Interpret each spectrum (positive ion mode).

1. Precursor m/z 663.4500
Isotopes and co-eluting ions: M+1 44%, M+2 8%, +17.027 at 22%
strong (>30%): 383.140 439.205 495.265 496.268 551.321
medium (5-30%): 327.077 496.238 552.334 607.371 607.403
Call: Likely Tris(2,4-di-tert-butylphenyl)phosphate, CC(C)(C)c1ccc(OP(=O)(Oc2ccc(C(C)(C)C)cc2C(C)(C)C)Oc2ccc(C(C)(C)C)cc2C(C)(C)C)c(C(C)(C)C)c1 (C42H63O4P, [M+H]+). Likely class: Organic phosphoric acids and derivatives. (p = 0.79). It comes off at 301 s. CE 20.
Chance of each structure for C42H63O4P [M+H]+: Tris(2,4-di-tert-butylphenyl)phosphate, CC(C)(C)c1ccc(OP(=O)(Oc2ccc(C(C)(C)C)cc2C(C)(C)C)Oc2ccc(C(C)(C)C)cc2C(C)(C)C)c(C(C)(C)C)c1, p=0.79; none of these, p=0.21
Annotated peaks: 552.334 C34H49O4P+•; 495.265 C30H40O4P+; 439.205 C26H32O4P+; 383.140 C22H24O4P+; 327.077 C18H16O4P+

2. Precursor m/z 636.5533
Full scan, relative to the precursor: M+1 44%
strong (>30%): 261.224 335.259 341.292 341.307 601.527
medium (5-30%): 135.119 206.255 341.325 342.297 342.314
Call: Ion formula C39H74NO5+; adduct and structure open. This scan alone may not settle the call. (p = 0.97). It comes off at 316 s. CE 20.
Annotated peaks: 342.314 C24H40N+; 341.307 C21H41O3+; 335.259 C21H35O3+

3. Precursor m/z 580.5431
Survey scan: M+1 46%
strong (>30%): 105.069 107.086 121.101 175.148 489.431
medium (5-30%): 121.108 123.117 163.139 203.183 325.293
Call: By mass alone: 123.117 C9H15+, 107.086 C8H11+, 105.069 C8H9+. Ranked ion formulas (unconfirmed): C40H70NO+ (40% of fragment height). It comes off at 321 s. CE 20.

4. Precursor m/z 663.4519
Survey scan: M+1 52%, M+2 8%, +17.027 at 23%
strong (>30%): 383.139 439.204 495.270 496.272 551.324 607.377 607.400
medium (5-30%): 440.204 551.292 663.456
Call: Ion formula C42H64O4P+; adduct and structure open. This scan alone may not settle the call. It comes off at 306 s. CE 20.

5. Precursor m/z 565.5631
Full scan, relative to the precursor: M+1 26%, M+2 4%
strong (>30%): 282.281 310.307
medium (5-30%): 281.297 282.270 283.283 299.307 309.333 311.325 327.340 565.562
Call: Ion formula C36H73N2O2+; adduct and structure open. This scan alone may not settle the call. Much of the strong signal is not assigned to this ion. It comes off at 310 s. CE 20.

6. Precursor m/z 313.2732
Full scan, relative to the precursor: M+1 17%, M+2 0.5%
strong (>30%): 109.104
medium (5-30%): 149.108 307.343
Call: Ion formula C19H37O3+; adduct and structure open. Possibly formed in the source. Much of the strong signal is not assigned to this ion. It comes off at 306 s. CE 20.

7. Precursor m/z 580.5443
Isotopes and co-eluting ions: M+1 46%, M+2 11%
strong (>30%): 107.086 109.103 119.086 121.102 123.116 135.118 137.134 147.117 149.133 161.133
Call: Tentative composition C40H70NO+. (p = 0.58). It comes off at 318 s. CE 20.
Annotated peaks: 161.133 C12H17+; 149.133 C11H17+; 147.117 C11H15+; 137.134 C10H17+; 135.118 C10H15+; 123.116 C9H15+; 119.086 C9H11+; 107.086 C8H11+

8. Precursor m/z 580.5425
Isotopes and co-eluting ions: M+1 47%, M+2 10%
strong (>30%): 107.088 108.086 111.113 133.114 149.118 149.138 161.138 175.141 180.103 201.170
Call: By mass alone: 149.118 C7H17O3+. It comes off at 322 s. CE 20.

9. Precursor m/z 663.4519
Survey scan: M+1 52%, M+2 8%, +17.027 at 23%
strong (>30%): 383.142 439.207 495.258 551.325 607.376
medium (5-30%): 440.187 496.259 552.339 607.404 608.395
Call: Ion formula C42H64O4P+; adduct and structure open. It comes off at 307 s. CE 20.

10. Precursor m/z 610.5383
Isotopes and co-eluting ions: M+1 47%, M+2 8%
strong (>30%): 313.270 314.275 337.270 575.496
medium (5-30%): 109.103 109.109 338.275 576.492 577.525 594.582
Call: Ion formula C37H72NO5+; adduct and structure open. This scan alone may not settle the call. Much of the strong signal is not assigned to this ion. It comes off at 308 s. CE 20.

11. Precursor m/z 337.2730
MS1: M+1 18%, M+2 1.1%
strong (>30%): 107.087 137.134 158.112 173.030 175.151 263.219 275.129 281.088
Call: Ion formula C21H37O3+; adduct and structure open. Possibly formed in the source. Much of the strong signal is not assigned to this ion. It comes off at 307 s. CE 20.

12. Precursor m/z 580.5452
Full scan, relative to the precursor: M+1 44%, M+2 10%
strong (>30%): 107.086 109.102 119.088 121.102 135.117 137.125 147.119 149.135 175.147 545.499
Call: Tentative composition C40H70NO+. It comes off at 319 s. CE 20.

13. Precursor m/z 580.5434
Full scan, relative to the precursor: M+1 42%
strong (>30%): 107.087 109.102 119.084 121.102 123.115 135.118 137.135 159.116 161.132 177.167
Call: By mass alone: 161.132 C12H17+, 109.102 C8H13+. It comes off at 321 s. CE 20.

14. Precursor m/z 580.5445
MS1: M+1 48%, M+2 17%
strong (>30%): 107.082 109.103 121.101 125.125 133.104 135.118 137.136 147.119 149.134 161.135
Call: Tentative composition C40H70NO+. Much of the strong signal is not assigned to this ion. It comes off at 316 s. CE 20.

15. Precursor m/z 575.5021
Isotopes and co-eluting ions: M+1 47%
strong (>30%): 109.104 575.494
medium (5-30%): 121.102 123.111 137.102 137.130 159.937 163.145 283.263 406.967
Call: No annotation. It comes off at 307 s. CE 20.

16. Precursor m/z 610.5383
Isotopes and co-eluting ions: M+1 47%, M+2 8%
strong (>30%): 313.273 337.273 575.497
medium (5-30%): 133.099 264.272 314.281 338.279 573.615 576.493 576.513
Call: C37H72NO5+; most likely C37H68O5 as [M+NH4]+. No structure assigned. Likely class: Glycerolipids. This scan alone may not settle the call. (p = 0.90). It comes off at 308 s. CE 20.
Annotated peaks: 576.513 C37H68O4+•; 337.273 C21H37O3+; 313.273 C19H37O3+

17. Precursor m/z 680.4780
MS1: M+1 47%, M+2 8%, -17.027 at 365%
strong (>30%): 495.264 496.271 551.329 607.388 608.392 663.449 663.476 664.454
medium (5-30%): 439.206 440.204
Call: Tentative composition C42H67NO4P+. Likely class: Organic phosphoric acids and derivatives. (p = 0.86). It comes off at 305 s. CE 20.
Annotated peaks: 663.476 C42H66NO3P+•; 663.449 C42H64O4P+; 607.388 C38H56O4P+; 551.329 C34H48O4P+; 496.271 C30H41O4P+•; 495.264 C30H40O4P+; 439.206 C26H32O4P+

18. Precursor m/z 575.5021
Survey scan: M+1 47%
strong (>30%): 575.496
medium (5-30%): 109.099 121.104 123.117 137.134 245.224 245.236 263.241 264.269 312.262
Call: By mass alone: 123.117 C9H15+. It comes off at 306 s. CE 20.

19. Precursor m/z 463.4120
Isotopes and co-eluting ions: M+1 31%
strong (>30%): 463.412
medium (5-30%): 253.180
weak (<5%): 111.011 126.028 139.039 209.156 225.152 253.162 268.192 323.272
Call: No confident match or formula. It comes off at 300 s. CE 20.

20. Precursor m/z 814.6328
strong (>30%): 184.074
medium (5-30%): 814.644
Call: C46H89NO8P+; most likely C46H88NO8P as [M+H]+. No structure assigned. Likely class: Glycerophospholipids. (p = 0.81). It comes off at 316 s. CE 20.
Annotated peaks: 184.074 C5H15NO4P+

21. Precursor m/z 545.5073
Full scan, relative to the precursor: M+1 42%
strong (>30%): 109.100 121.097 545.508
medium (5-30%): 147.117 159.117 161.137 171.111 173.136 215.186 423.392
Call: Tentative composition C40H65+. It comes off at 318 s. CE 20.

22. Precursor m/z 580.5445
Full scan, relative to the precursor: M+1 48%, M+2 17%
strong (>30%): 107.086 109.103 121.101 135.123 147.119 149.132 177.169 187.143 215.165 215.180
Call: Tentative composition C40H70NO+. Much of the strong signal is not assigned to this ion. It comes off at 316 s. CE 20.

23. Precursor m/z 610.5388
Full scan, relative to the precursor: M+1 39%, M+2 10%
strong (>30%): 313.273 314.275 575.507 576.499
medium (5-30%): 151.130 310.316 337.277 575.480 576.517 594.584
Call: Ion formula C37H72NO5+; adduct and structure open. Much of the strong signal is not assigned to this ion. It comes off at 309 s. CE 20.

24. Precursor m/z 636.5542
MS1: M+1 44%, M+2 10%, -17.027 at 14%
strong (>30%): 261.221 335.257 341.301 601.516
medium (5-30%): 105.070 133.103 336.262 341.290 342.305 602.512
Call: C39H74NO5+; most likely C39H70O5 as [M+NH4]+. No structure assigned. Likely class: Glycerolipids. (p = 0.99). It comes off at 317 s. CE 20.
Annotated peaks: 602.512 C38H68NO4+; 601.516 C39H69O4+; 335.257 C21H35O3+; 261.221 C18H29O+; 105.070 C8H9+

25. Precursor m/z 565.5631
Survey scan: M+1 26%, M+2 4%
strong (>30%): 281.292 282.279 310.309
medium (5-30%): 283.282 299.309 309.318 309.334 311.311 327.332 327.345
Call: [M+H]+ of C36H72N2O2; probably N-[2-(hexadecanoylamino)ethyl]octadecanamide, CCCCCCCCCCCCCCCCCC(=O)NCCNC(=O)CCCCCCCCCCCCCCC or a near isomer. Likely class: Fatty Acyls. This scan alone may not settle the call. (p = 0.74). It comes off at 310 s. CE 20.
Chance of each structure for C36H72N2O2 [M+H]+: N-[2-(hexadecanoylamino)ethyl]octadecanamide, CCCCCCCCCCCCCCCCCC(=O)NCCNC(=O)CCCCCCCCCCCCCCC, p=0.74; none of these, p=0.26
Annotated peaks: 310.309 C20H40NO+; 282.279 C18H36NO+

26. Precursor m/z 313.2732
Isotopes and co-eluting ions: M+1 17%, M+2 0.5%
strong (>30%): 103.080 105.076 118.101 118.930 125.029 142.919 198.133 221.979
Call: Tentative composition C19H37O3+. Possibly formed in the source. Much of the strong signal is not assigned to this ion. It comes off at 307 s. CE 20.

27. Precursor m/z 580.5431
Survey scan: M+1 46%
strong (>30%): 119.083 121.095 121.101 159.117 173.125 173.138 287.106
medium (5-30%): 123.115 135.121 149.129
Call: Tentative composition C40H70NO+. Much of the strong signal is not assigned to this ion. It comes off at 321 s. CE 20.

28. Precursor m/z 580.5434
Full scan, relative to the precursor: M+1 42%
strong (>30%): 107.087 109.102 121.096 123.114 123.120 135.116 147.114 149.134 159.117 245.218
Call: Tentative composition C40H70NO+. Much of the strong signal is not assigned to this ion. It comes off at 320 s. CE 20.

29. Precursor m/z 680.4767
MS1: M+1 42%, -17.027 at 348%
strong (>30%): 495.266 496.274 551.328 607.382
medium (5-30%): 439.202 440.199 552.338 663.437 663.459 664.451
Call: Tentative composition C42H67NO4P+. (p = 0.63). It comes off at 303 s. CE 20.
Annotated peaks: 664.451 C41H63NO4P+; 551.328 C34H48O4P+; 496.274 C30H41O4P+•; 495.266 C30H40O4P+; 440.199 C25H31NO4P+; 439.202 C26H32O4P+

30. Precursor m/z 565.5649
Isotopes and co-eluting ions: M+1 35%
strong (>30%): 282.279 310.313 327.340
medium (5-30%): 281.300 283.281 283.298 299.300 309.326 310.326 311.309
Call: Tentative composition C36H73N2O2+. (p = 0.65). It comes off at 309 s. CE 20.
Chance of each structure for C36H72N2O2 [M+H]+: N-[2-(hexadecanoylamino)ethyl]octadecanamide, CCCCCCCCCCCCCCCCCC(=O)NCCNC(=O)CCCCCCCCCCCCCCC, p=0.33; N-[4-(hexadecanoylamino)butyl]hexadecanamide, CCCCCCCCCCCCCCCC(=O)NCCCCNC(=O)CCCCCCCCCCCCCCC, p=0.16; none of these, p=0.51
Annotated peaks: 310.313 C20H40NO+; 309.326 C20H41N2+; 283.298 C19H39O+; 282.279 C18H36NO+

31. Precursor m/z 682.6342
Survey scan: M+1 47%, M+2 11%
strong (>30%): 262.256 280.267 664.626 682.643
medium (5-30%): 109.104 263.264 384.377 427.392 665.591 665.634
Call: A weak lead: Cer 42:1;O4, C42H83NO5, [M+H]+. It comes off at 318 s. CE 20.

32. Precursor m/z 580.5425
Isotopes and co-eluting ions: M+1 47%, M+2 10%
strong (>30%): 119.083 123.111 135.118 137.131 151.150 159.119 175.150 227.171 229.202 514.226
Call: Unknown. It comes off at 322 s. CE 20.

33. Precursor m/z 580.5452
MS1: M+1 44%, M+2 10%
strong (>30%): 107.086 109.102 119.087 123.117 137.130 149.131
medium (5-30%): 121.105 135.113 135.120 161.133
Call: By mass alone: 161.133 C12H17+, 123.117 C9H15+, 109.102 C8H13+, 107.086 C8H11+. Ranked ion formulas (unconfirmed): C40H70NO+ (38% of fragment height). It comes off at 319 s. CE 20.

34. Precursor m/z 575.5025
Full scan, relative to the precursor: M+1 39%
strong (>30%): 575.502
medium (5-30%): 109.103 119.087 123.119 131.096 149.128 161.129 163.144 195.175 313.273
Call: Tentative composition C37H67O4+. It comes off at 305 s. CE 20.

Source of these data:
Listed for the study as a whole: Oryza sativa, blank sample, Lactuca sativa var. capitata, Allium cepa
Acquired on: Waters Xevo G2 Q-Tof
Run details: organism: Musa x paradisiaca; tissue: pericarp
Title: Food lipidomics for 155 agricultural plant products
